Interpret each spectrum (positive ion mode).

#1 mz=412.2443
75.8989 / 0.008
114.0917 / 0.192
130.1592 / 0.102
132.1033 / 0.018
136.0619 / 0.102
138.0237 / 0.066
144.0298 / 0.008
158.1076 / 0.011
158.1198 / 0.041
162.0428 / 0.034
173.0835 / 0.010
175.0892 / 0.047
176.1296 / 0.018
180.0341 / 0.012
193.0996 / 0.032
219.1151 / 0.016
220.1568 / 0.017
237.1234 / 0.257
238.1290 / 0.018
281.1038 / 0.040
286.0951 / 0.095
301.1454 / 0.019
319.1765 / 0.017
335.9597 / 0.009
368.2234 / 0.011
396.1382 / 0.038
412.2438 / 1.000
Fragments with one fitting formula: 158.1198 C8H16NO2+, 130.1592 C8H20N+. Ranked ion formulas (unconfirmed): C18H39NO7P+ (88% of fragment height). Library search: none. Observed at 108 s.

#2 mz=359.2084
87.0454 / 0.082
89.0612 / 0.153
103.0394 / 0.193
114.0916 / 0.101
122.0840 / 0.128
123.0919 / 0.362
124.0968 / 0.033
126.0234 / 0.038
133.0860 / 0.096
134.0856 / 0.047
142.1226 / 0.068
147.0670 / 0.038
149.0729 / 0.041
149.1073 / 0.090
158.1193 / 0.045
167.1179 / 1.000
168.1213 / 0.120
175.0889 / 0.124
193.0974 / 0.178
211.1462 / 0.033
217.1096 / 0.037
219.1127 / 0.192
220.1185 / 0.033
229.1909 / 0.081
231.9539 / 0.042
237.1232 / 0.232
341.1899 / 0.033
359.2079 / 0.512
Fragments with one fitting formula: 89.0612 C4H9O2+, 87.0454 C4H7O2+. Ranked ion formulas (unconfirmed): C19H27N4O3+ (93% of fragment height). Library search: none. Observed at 113 s.

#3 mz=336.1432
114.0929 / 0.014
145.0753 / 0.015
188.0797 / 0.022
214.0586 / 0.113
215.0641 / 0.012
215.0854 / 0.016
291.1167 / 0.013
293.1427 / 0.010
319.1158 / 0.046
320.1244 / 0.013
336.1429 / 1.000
C16H19N5NaO2+; most likely C16H19N5O2 as [M+Na]+. No structure assigned. Observed at 108 s.
Peak assignments: m/z 114.0929 C6H12NO+ | m/z 188.0797 C8H11N3NaO+ | m/z 214.0586 C9H9N3NaO2+ | m/z 319.1158 C16H16N4NaO2+ (loss of NH3) | m/z 336.1429 C16H19N5NaO2+ (precursor)

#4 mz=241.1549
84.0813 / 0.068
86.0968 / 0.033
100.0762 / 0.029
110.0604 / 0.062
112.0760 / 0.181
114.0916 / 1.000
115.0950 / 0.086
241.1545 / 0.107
C12H21N2O3+; most likely C12H20N2O3 as [M+H]+. No structure assigned. Observed at 110 s.
Peak assignments: m/z 84.0813 C5H10N+ | m/z 110.0604 C6H8NO+ | m/z 112.0760 C6H10NO+ | m/z 114.0916 C6H12NO+ | m/z 241.1545 C12H21N2O3+ (precursor)

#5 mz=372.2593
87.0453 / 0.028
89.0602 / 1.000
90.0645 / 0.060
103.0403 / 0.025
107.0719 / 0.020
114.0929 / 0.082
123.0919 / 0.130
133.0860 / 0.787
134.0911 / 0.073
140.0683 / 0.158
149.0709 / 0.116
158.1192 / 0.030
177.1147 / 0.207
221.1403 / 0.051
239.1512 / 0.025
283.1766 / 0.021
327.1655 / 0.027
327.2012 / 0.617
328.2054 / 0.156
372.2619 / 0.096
Tentative composition C16H38NO8+. Likely class: Organooxygen compounds. Observed at 111 s.
Peak assignments: m/z 89.0602 C4H9O2+ | m/z 133.0860 C6H13O3+ | m/z 327.2012 C14H31O8+ (loss of C2H7N) | m/z 372.2619 C16H38NO8+ (precursor)

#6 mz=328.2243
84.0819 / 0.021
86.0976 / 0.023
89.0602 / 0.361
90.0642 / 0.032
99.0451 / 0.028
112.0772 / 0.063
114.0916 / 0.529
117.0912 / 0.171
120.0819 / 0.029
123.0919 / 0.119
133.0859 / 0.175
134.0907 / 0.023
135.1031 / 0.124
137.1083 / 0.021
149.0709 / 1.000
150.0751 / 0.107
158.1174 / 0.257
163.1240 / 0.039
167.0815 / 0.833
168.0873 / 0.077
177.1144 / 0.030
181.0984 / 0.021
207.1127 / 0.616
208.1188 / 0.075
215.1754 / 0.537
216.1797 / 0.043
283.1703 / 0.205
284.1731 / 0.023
Tentative composition C21H30NO2+. Another ion of the same compound would help confirm this. Much of the strong signal is not assigned to this ion. Observed at 108 s.

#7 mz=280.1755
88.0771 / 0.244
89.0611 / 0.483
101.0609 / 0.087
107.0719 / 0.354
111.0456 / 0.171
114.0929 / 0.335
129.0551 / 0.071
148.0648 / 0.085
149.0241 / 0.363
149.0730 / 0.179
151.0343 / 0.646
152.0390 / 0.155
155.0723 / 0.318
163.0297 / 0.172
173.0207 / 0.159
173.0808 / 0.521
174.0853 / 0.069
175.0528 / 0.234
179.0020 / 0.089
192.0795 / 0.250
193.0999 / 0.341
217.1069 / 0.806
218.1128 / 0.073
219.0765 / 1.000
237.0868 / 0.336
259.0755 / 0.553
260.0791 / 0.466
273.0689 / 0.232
Tentative composition C12H26NO6+. A better scan would help confirm this. Much of the strong signal is not assigned to this ion. Observed at 113 s.

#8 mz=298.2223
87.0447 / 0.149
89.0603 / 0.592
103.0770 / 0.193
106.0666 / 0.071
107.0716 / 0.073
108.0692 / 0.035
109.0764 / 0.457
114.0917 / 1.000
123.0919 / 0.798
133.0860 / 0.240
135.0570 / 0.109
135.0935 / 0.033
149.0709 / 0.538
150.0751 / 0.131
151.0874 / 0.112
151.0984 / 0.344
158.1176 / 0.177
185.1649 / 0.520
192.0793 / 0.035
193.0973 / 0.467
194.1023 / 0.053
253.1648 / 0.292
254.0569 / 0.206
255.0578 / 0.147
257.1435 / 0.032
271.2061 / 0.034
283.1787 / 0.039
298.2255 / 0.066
Tentative composition C13H32NO6+. A better scan would help confirm this. Much of the strong signal is not assigned to this ion. Observed at 111 s.

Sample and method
Species: Homo sapiens
Mass spectrometer: Q Exactive
Study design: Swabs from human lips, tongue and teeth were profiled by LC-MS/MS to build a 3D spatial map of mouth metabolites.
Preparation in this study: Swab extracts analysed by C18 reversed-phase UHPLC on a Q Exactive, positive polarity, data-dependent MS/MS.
Material: mouth swab
Method: C18 RP-UHPLC, Q Exactive, positive mode
Study: 3DMouth - A spatial analysis of the human mouth metabolites
